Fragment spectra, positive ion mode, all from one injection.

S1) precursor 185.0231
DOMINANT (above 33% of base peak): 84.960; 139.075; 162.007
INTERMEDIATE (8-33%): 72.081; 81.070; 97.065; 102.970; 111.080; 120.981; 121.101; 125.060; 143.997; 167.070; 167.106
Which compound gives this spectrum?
Reads as calcium adduct ion (CaC5H9N2O3+). A better scan would help confirm this. Confidence 0.91. Elutes at 2.5 min.

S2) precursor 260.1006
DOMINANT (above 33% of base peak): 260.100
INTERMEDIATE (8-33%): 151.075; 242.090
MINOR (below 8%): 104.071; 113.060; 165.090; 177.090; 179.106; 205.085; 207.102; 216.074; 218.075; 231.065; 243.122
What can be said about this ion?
Tentative composition C11H15N3NaO3+. This ion alone may not settle the call. Confidence 0.70. Elutes at 2.5 min.
Annotated peaks: 260.100: C11H15N3NaO3+ (precursor) | 242.090: C11H13N3NaO2+ | 216.074: C9H11N3NaO2+ | 151.075: C9H11O2+ | 113.060: C6H9O2+ | 104.071: C4H10NO2+

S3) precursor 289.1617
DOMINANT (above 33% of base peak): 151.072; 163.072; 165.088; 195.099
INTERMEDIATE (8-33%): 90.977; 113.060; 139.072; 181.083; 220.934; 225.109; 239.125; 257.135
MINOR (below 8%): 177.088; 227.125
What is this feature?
[M+H]+ of C10H20N6O4; a weak lead is COCNc1nc(NCOC)nc(N(CO)COC)n1 or something close to it. Likely class: Organooxygen compounds. Confidence 0.50. Elutes at 2.5 min.
Annotated peaks: 257.135: C9H17N6O3+ | 239.125: C9H15N6O2+ | 227.125: C8H15N6O2+ | 225.109: C8H13N6O2+ | 195.099: C7H11N6O+ | 181.083: C8H11N3O2+• | 177.088: C7H9N6+ | 113.060: C6H9O2+
Chance of each structure for C10H20N6O4 [M+H]+: COCNc1nc(NCOC)nc(N(CO)COC)n1 (0.33) | COCN(CO)c1nc(N)nc(N(COC)COC)n1 (0.23) | none of these (0.44)

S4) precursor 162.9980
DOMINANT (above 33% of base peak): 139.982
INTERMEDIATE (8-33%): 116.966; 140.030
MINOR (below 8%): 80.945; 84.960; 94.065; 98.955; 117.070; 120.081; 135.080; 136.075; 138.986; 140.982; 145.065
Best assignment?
Reads as inorganic or metal-containing ion. A better scan would help confirm this. Confidence 0.78. Elutes at 2.5 min.

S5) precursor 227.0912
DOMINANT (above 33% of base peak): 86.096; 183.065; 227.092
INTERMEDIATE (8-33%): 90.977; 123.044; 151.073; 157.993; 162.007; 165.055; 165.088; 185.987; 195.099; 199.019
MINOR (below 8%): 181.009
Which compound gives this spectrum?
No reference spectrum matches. No formula scored well. By mass alone: 123.044 C7H7O2+. Elutes at 2.5 min.

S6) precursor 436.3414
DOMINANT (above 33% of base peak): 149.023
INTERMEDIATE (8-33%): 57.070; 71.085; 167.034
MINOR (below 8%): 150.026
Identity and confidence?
Ion C26H46NO4+, likely [M+NH4]+ of C26H42O4; structure open. Confidence 0.92. Elutes at 2.6 min.
Annotated peaks: 167.034: C8H7O4+ | 149.023: C8H5O3+ | 71.085: C5H11+ | 57.070: C4H9+
Chance of each structure for C26H42O4 [M+NH4]+: Dinonyl phthalate, CCCCCCCCCOC(=O)c1ccccc1C(=O)OCCCCCCCCC (0.11) | Octyl decyl phthalate, CCCCCCCCCCOC(=O)c1ccccc1C(=O)OCCCCCCCC (0.05) | 1-O-heptyl 2-O-undecyl benzene-1,2-dicarboxylate, CCCCCCCCCCCOC(=O)c1ccccc1C(=O)OCCCCCCC (0.04) | bis(2-ethylheptyl) benzene-1,2-dicarboxylate, CCCCCC(CC)COC(=O)c1ccccc1C(=O)OCC(CC)CCCCC (0.03) | none of these (0.77)

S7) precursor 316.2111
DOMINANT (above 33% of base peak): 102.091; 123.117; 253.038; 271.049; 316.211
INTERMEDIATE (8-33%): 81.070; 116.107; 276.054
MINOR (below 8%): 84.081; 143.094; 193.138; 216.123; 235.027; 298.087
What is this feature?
[M+H]+ of C16H29NO5; a weak lead is COC(=O)CCC(=O)OCCN1C(C)(C)CC(O)CC1(C)C or something close to it. Confidence 0.52. Elutes at 2.6 min.
Annotated peaks: 316.211: C16H30NO5+ (precursor) | 216.123: C10H18NO4+ | 123.117: C9H15+ | 116.107: C6H14NO+ | 102.091: C5H12NO+ | 84.081: C5H10N+ | 81.070: C6H9+
Chance of each structure for C16H29NO5 [M+H]+: COC(=O)CCC(=O)OCCN1C(C)(C)CC(O)CC1(C)C (0.19) | C=C(CC(=O)OC)OOCCN1C(C)(C)CC(O)CC1(C)C (0.06) | COC(=O)CCC(=O)OCCN1C(C)(C)CCC(O)C1(C)C (0.05) | COC(=O)CCC(=O)OC1CC(C)(C)N(CCO)C(C)(C)C1 (in silico) (0.03) | none of these (0.67)

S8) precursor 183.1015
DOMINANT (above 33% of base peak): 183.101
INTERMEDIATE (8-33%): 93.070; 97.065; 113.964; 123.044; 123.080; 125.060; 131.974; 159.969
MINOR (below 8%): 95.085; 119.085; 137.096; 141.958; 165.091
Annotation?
Ion C10H15O3+, likely [M+H]+ of C10H14O3; structure open. Confidence 0.81. Elutes at 2.6 min.
Annotated peaks: 183.101: C10H15O3+ (precursor) | 165.091: C10H13O2+ | 137.096: C9H13O+ | 125.060: C7H9O2+ | 123.080: C8H11O+ | 123.044: C7H7O2+ | 119.085: C9H11+ | 97.065: C6H9O+ | 95.085: C7H11+ | 93.070: C7H9+

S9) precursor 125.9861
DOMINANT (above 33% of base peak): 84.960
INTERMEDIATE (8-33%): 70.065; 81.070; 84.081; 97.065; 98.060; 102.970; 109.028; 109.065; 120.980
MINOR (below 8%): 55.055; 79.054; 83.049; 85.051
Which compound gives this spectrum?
Reads as calcium adduct ion (CaC3H4NO2+). Confidence 0.65. Elutes at 2.6 min.

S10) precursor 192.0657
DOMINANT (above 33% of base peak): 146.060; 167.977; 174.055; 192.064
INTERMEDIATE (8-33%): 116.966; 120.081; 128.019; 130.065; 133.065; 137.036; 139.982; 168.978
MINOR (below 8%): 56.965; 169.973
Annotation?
Tentative composition C10H10NO3+. Confidence 0.73. Elutes at 2.6 min.
Annotated peaks: 192.064: C10H10NO3+ (precursor) | 174.055: C10H8NO2+ | 146.060: C9H8NO+ | 133.065: C9H9O+ | 130.065: C9H8N+ | 120.081: C8H10N+
Chance of each structure for C10H9NO3 [M+H]+: (2-oxo-2,3-dihydro-1H-indol-3-yl)acetic acid, O=C(O)CC1C(O)=Nc2ccccc21 (0.13) | none of these (0.87)

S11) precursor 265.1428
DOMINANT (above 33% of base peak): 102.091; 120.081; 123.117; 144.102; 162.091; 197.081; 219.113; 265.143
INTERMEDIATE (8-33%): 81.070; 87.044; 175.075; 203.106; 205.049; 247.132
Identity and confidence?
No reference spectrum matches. No formula scored well. Neutral losses: H2O to 247.132, C5H8 to 197.081. By mass alone: 144.102 C7H14NO2+, 123.117 C9H15+, 120.081 C8H10N+, 102.091 C5H12NO+, 87.044 C4H7O2+, 81.070 C6H9+. Often a marker: 120.081 (phenylalanine immonium); isomers are possible. Elutes at 2.6 min.

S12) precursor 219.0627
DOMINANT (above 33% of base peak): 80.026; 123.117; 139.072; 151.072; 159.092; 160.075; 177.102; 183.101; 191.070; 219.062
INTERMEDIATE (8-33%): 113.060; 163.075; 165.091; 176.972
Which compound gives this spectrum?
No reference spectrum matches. No formula scored well. By mass alone: 113.060 C6H9O2+. Elutes at 2.6 min.

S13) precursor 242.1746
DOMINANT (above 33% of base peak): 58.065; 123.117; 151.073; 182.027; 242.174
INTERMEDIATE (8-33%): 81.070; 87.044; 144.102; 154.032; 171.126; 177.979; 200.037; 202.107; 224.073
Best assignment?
Tentative composition C13H24NO3+. Some main peaks are unassigned, so the spectrum may be mixed. Elutes at 2.6 min.

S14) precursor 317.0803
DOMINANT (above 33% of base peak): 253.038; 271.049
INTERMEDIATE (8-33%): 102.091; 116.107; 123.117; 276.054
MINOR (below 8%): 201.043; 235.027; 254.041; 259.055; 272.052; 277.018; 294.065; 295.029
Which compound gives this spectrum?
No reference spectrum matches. No formula scored well. By mass alone: 123.117 C9H15+, 116.107 C6H14NO+, 102.091 C5H12NO+. Elutes at 2.6 min.

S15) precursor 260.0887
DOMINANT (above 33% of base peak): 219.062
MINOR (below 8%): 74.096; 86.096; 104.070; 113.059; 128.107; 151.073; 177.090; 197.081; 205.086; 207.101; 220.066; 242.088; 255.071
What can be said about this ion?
Tentative composition C12H15NNaO4+. Confidence 0.50. Elutes at 2.6 min.
Annotated peaks: 219.062: C10H12NaO4+ | 207.101: C12H15O3+ | 197.081: C10H13O4+ | 113.059: C6H9O2+ | 104.070: C4H10NO2+ | 74.096: C4H12N+

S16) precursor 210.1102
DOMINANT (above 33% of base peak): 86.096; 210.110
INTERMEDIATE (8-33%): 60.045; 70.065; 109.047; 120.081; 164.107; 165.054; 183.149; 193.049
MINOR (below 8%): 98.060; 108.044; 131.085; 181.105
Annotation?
Tentative composition C9H17NNaO3+. This ion alone may not settle the call. Elutes at 2.7 min.

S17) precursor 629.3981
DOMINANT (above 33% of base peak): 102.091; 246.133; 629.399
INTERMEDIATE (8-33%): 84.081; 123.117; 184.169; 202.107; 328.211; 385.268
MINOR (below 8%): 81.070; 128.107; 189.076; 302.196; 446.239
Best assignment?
Tentative composition C32H57N2O10+. Confidence 0.60. Elutes at 2.7 min.
Annotated peaks: 629.399: C32H57N2O10+ (precursor) | 385.268: C20H37N2O5+ | 328.211: C17H30NO5+ | 302.196: C15H28NO5+ | 246.133: C11H20NO5+ | 202.107: C9H16NO4+ | 189.076: C8H13O5+ | 184.169: C11H22NO+ | 128.107: C7H14NO+ | 123.117: C9H15+ | 102.091: C5H12NO+ | 84.081: C5H10N+ | 81.070: C6H9+
Chance of each structure for C32H56N2O10 [M+H]+: CC1(C)CC(OC(=O)CCC(=O)OCCOC(=O)CCC(=O)OC2CC(C)(C)N(CCO)C(C)(C)C2)CC(C)(C)N1CCO (in silico) (0.14) | none of these (0.86)

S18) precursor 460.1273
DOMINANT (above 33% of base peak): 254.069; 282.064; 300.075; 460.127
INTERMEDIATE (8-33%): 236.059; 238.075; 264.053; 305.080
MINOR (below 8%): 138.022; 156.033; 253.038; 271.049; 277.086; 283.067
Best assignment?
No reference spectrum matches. No formula scored well. Elutes at 2.7 min.

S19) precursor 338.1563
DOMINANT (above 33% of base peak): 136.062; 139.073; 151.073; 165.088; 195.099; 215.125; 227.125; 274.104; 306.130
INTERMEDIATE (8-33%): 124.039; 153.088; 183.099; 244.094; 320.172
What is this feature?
Tentative composition C15H25NNaO6+. A better scan would help confirm this. Confidence 0.70. Elutes at 2.7 min.
Annotated peaks: 306.130: C14H21NNaO5+ | 227.125: C10H20NaO4+ | 215.125: C9H20NaO4+ | 195.099: C9H16NaO3+ | 183.099: C8H16NaO3+ | 165.088: C8H14NaO2+ | 153.088: C7H14NaO2+ | 151.073: C7H12NaO2+ | 139.073: C6H12NaO2+ | 124.039: C6H6NO2+

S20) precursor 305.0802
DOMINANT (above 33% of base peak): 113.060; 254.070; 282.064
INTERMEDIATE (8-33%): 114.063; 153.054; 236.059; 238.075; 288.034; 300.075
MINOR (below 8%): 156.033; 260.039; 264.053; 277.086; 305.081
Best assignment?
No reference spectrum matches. No formula scored well. By mass alone: 153.054 C8H9O3+, 113.060 C6H9O2+. Elutes at 2.7 min.

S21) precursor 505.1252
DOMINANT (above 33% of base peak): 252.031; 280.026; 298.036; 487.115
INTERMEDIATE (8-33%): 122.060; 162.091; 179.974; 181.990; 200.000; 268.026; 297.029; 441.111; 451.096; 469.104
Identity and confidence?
Reads as iron adduct ion (FeC16H35NO11S+). Confidence 0.71. Elutes at 2.7 min.

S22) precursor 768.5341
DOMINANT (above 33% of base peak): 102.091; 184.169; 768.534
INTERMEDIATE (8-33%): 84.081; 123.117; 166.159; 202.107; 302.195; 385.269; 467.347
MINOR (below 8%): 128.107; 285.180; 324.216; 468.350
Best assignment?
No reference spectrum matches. No formula scored well. By mass alone: 166.159 C11H20N+, 128.107 C7H14NO+, 123.117 C9H15+, 102.091 C5H12NO+, 84.081 C5H10N+. Often a marker: 84.081 (lysine or pipecolate immonium); isomers are possible. Elutes at 2.8 min.

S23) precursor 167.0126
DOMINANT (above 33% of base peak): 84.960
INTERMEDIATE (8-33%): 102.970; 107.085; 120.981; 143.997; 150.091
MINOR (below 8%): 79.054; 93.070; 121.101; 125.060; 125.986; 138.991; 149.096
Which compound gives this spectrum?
Reads as inorganic or metal-containing ion. Confidence 0.80. Elutes at 2.8 min.

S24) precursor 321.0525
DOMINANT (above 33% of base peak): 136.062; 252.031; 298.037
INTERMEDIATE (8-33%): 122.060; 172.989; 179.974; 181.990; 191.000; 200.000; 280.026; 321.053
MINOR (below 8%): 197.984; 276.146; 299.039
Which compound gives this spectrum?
Reads as iron adduct ion (FeC13H17N2O4+). Confidence 0.72. Elutes at 2.8 min.

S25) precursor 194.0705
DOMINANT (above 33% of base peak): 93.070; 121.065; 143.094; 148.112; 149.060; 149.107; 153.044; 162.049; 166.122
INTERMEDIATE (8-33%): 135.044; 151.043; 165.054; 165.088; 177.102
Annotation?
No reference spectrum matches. No formula scored well. Elutes at 2.8 min.

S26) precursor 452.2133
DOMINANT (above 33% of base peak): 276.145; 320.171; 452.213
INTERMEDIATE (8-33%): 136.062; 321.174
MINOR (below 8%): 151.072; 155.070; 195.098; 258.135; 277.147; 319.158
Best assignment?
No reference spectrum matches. No formula scored well. Neutral losses: C5H8O4 to 320.171. By mass alone: 136.062 C5H6N5+. Often a marker: 136.062 (protonated adenine); isomers are possible. Elutes at 2.8 min.

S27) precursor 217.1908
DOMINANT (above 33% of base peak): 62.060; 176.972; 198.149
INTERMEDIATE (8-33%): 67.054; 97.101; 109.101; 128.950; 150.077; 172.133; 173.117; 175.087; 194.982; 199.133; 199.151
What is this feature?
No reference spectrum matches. No formula scored well. Neutral losses: C2H7N to 172.133. By mass alone: 172.133 C9H18NO2+, 109.101 C8H13+, 97.101 C7H13+, 67.054 C5H7+, 62.060 C2H8NO+. Elutes at 2.8 min.

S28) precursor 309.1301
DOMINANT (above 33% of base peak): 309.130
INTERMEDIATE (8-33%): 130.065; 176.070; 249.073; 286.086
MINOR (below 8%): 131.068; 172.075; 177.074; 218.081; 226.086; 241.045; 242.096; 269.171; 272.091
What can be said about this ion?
Tentative composition C14H22NaO6+. This ion alone may not settle the call. Elutes at 2.8 min.

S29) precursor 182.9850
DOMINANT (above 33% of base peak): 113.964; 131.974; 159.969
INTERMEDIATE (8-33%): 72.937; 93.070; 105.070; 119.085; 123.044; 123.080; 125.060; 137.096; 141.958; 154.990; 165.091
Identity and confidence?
Reads as iron adduct ion (FeC5H7N2O2+). A better scan would help confirm this. Confidence 0.92. Elutes at 2.8 min.

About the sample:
Organism or sample type: Alternaria
MS platform: Q Exactive
Time: 3 weeks
Method: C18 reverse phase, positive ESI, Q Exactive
Extract: ethyl acetate
Material: fungal culture extract
Study: Chemical and Genetic Fungal Diversity
